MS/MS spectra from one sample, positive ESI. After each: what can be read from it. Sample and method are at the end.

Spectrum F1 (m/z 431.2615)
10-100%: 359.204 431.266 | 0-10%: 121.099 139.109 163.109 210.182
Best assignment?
Tentative formulas, best first: C20H40NaO8+ (85% of fragment height). Top candidate: [M+Na]+ of C20H40O8. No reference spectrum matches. Observed at 816 s.

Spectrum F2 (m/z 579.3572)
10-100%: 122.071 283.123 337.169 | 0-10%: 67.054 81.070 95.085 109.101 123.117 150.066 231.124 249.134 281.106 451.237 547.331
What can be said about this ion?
Fragments with one fitting formula: 122.071 C6H8N3+, 109.101 C8H13+, 95.085 C7H11+, 81.070 C6H9+. Tentative formulas, best first: C30H51N4O5S+ (100% of fragment height). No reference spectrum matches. Observed at 900 s.

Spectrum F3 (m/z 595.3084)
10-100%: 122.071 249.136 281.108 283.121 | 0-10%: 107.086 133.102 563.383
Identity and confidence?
Likely formula C29H48O11 ([M+Na]+, ion C29H48NaO11+). This ion alone may not settle the call. Observed at 930 s.
Assigned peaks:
107.086 C8H11+
133.102 C10H13+

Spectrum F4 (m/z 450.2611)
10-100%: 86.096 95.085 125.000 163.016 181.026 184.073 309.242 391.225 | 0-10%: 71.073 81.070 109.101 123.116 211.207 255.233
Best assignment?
Ion formula probably C21H41NO7P+. Observed at 982 s.
Assigned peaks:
81.070 C6H9+
86.096 C5H12N+
95.085 C7H11+
109.101 C8H13+
123.116 C9H15+
125.000 C2H6O4P+
163.016 C5H8O4P+
181.026 C5H10O5P+
184.073 C5H15NO4P+
309.242 C19H33O3+
391.225 C19H36O6P+ (loss of C2H5NO)

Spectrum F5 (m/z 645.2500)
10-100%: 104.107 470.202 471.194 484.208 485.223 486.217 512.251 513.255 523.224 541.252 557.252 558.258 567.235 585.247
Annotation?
Fragments with one fitting formula: 104.107 C5H14NO+. Possible markers: 104.107 (choline). No formula scored well. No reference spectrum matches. Observed at 1123 s.

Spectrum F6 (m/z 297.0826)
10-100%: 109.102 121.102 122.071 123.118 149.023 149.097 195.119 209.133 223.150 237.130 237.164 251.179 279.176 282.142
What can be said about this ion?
Fragments with one fitting formula: 122.071 C6H8N3+. No formula scored well. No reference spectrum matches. Observed at 1153 s.

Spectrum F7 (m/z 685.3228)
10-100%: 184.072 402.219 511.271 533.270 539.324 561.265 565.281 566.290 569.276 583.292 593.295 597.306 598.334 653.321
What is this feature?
Tentative formulas, best first: C39H49N4O3S2+ (90% of fragment height). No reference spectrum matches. Observed at 1292 s.

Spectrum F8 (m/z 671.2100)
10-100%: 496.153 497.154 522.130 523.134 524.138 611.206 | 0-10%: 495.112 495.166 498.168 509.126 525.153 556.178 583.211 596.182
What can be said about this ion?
Tentative formulas, best first: C27H40N2NaO14S+ (94% of fragment height). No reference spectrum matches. Observed at 1323 s.

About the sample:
Source given for the study: environmental samples
Mass spectrometer: Q Exactive
Preparation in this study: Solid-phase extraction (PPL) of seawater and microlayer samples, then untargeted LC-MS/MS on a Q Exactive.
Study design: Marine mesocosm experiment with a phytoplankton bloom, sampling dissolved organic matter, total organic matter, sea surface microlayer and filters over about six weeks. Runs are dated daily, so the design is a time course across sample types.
Run details: material: total organic matter; extract: solid-phase extraction (PPL); setting: seaspray mesocosm
Project: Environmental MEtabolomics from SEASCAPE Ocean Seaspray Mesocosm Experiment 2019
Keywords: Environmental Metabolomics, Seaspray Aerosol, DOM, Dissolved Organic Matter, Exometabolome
